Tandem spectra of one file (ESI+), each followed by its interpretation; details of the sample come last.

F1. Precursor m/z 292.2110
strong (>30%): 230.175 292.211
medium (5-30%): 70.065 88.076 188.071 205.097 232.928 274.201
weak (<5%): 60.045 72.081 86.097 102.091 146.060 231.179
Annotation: Ion C14H30NO5+, likely [M+H]+ of C14H29NO5; structure open. RT 1.7 min.
Peak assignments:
- 292.211 = precursor
- 274.201 = C14H28NO4+
- 230.175 = C12H24NO3+
- 102.091 = C5H12NO+
- 88.076 = C4H10NO+
- 86.097 = C5H12N+
- 72.081 = C4H10N+
- 70.065 = C4H8N+
- 60.045 = C2H6NO+
Candidates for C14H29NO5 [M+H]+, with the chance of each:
- 0.15 O=C(O)CCCCCCCN(CCO)CCOCCO (in silico)
- 0.85 none of these

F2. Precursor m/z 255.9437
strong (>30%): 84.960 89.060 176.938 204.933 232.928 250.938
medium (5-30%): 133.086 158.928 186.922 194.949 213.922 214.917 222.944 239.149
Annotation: Reads as inorganic or metal-containing ion. RT 1.6 min.

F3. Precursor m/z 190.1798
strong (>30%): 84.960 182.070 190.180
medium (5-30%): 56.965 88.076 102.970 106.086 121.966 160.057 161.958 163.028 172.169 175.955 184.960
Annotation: Tentative composition C10H24NO2+. RT 1.7 min.

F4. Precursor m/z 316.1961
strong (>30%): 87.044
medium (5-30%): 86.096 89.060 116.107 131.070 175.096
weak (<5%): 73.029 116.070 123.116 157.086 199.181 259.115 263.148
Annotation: Small ions: 116.107 C6H14NO+, 89.060 C4H9O2+, 87.044 C4H7O2+, 86.096 C5H12N+. RT 1.7 min.

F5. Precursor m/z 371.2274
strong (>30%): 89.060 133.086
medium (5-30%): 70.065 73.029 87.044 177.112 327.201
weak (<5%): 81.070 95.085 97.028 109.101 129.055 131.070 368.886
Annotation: Likely Octaethylene glycol, OCCOCCOCCOCCOCCOCCOCCOCCO (C16H34O9, [M+H]+). RT 1.7 min.
Peak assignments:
- 327.201 = C14H31O8+
- 177.112 = C8H17O4+ (*CCOCCOCCOCCO)
- 129.055 = C6H9O3+
- 95.085 = C7H11+
- 89.060 = C4H9O2+ (*CCOCCO)
- 87.044 = C4H7O2+
- 73.029 = C3H5O2+
Candidates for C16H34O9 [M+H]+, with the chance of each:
- 0.89 Octaethylene glycol, OCCOCCOCCOCCOCCOCCOCCOCCO
- 0.11 none of these

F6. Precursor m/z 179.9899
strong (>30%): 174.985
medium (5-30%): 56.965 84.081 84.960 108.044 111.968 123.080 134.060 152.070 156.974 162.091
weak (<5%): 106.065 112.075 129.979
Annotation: Unknown. RT 1.7 min.

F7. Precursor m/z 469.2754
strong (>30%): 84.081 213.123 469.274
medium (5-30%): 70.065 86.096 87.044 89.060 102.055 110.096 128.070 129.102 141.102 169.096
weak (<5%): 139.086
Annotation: Tentative composition C21H37N6O6+. This ion alone may not settle the call. RT 1.7 min.
Peak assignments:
- 469.274 = precursor
- 213.123 = C10H17N2O3+
- 169.096 = C8H13N2O2+
- 141.102 = C7H13N2O+
- 139.086 = C7H11N2O+
- 129.102 = C6H13N2O+
- 128.070 = C6H10NO2+
- 110.096 = C7H12N+
- 102.055 = C4H8NO2+
- 87.044 = C4H7O2+
- 86.096 = C5H12N+
- 84.081 = C5H10N+
- 70.065 = C4H8N+

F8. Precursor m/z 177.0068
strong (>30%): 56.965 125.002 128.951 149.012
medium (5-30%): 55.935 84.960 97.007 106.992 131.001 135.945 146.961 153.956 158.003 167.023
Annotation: Reads as calcium adduct ion (CaC4H9O5+). RT 1.7 min.

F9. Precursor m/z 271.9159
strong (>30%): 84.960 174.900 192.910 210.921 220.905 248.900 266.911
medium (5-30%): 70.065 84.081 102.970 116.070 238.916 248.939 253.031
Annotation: Reads as inorganic or metal-containing ion. RT 1.7 min.

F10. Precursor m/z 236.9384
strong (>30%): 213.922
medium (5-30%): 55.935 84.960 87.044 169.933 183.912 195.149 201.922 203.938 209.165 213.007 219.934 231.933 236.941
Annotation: Reads as inorganic or metal-containing ion. RT 1.6 min.

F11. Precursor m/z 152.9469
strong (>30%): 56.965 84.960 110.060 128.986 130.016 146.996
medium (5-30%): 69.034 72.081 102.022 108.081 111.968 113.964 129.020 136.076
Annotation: No confident match or formula. RT 1.7 min.

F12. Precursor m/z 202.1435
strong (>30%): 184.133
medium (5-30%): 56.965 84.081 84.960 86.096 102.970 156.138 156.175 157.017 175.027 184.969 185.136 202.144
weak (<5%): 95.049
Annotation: Tentative composition C10H20NO3+. RT 1.7 min.
Peak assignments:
- 202.144 = precursor
- 184.133 = C10H18NO2+
- 156.138 = C9H18NO+
- 95.049 = C6H7O+
- 86.096 = C5H12N+
- 84.081 = C5H10N+

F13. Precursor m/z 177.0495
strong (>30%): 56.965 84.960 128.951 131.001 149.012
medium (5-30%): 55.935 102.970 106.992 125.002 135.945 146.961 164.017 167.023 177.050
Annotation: Unassigned. RT 1.7 min.

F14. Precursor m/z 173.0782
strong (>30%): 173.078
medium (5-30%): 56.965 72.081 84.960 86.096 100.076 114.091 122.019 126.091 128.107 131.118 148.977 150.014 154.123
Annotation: Small ions: 100.076 C5H10NO+. RT 1.6 min.

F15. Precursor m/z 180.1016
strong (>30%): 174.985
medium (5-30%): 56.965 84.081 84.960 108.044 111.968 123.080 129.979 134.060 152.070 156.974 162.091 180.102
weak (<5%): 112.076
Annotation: Ion C10H14NO2+, likely [M+H]+ of C10H13NO2; structure open. Much of the strong signal is not assigned to this ion. RT 1.7 min.

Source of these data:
Organism or sample type: Homo sapiens
MS platform: Q Exactive
Study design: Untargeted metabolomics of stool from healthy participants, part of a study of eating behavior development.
Extract: ethanol-water (9:1)
Method: C18 RP-UHPLC, Q Exactive, positive mode
Material: stool
Clinical group: healthy
Dataset: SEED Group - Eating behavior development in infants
Keywords: Metabolomics
